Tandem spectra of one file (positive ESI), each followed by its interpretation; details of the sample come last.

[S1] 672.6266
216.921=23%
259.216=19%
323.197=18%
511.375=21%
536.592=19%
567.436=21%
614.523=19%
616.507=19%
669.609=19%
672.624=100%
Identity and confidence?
Tentative composition C42H83NNaO3+. Another ion of the same compound would help confirm this. Much of the strong signal is not assigned to this ion. Retention 11.9 min.

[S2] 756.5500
124.087=5%
146.982=16%
184.072=100% "C5H15NO4P+"
337.276=5%
551.500=7% "C35H67O4+"
571.469=6% "C37H63O4+"
573.483=8% "C37H65O4+"
697.475=10% "C39H70O8P+ loss of C3H9N"
712.388=14%
756.549=23% "C42H79NO8P+ (precursor)"
What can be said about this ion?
Likely formula C42H78NO8P ([M+H]+, ion C42H79NO8P+). Estimated probability 0.81. Retention 13.1 min.

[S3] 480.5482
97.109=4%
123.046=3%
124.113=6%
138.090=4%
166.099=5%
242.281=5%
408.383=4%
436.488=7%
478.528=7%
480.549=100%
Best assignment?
Tentative composition C33H70N+. Retention 10.5 min.

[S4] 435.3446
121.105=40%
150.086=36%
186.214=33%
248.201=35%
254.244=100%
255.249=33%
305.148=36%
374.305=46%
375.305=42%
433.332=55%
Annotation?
Tentative composition C27H47O4+. Much of the strong signal is not assigned to this ion. Retention 9.8 min.

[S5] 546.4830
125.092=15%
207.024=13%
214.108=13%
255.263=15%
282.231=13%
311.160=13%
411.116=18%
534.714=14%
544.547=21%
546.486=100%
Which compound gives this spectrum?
The ion is C33H65NNaO3+. Another ion of the same compound would help confirm this. Much of the strong signal is not assigned to this ion. Retention 10.8 min.

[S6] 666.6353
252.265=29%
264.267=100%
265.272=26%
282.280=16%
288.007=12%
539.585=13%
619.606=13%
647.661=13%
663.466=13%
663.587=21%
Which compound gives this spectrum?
Likely formula C42H83NO4 ([M+H]+, ion C42H84NO4+). Retention 12.5 min.

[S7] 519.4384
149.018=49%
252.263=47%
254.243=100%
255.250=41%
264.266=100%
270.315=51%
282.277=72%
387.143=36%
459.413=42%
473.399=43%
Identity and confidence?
Mass differences fit C2H6O to 473.399. Retention 11.5 min.

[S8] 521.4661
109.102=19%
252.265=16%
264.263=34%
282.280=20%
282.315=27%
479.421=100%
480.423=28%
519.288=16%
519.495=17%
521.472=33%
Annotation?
Mass differences fit C3H6 to 479.421. By mass alone: 109.102 C8H13+. Retention 10.7 min.

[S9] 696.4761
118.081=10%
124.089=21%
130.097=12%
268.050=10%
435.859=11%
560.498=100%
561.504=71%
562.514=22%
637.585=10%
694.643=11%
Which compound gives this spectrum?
No confident match or formula. Retention 11.2 min.

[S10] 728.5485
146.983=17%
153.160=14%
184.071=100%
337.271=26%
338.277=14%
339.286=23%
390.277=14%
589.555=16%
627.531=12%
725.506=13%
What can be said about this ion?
No confident match or formula. Retention 10.0 min.

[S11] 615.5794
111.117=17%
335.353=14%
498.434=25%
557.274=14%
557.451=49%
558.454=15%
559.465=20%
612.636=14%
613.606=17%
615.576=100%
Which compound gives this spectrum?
By mass alone: 111.117 C8H15+. Retention 11.1 min.

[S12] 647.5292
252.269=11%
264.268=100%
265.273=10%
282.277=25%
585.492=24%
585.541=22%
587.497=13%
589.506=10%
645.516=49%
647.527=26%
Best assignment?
Unassigned. Retention 11.9 min.

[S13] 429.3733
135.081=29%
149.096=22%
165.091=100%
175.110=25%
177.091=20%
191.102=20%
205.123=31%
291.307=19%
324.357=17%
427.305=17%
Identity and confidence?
The ion is C29H49O2+. This scan alone may not settle the call. Retention 10.3 min.

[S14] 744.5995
184.073=100% "C5H15NO4P+"
264.266=32% "C18H34N+"
286.310=19% "C18H40NO+"
546.525=50% "C36H68NO2+"
564.536=24%
605.552=64%
606.555=48%
726.584=20% "C41H81N3O5P+ loss of H2O"
742.519=39%
744.609=29%
Identity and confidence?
A weak lead: SM 36:3;O2, C41H79N2O6P, [M+NH4]+. Estimated probability 0.65. Retention 10.7 min.

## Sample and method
Source: Homo sapiens
Acquired on: maXis
Treatment: culture in medium at set pH
Dose: pH 5
Material: cystic fibrosis sputum
Clinical group: cystic fibrosis
Dataset: WinCF pH Experiment Dec 2015
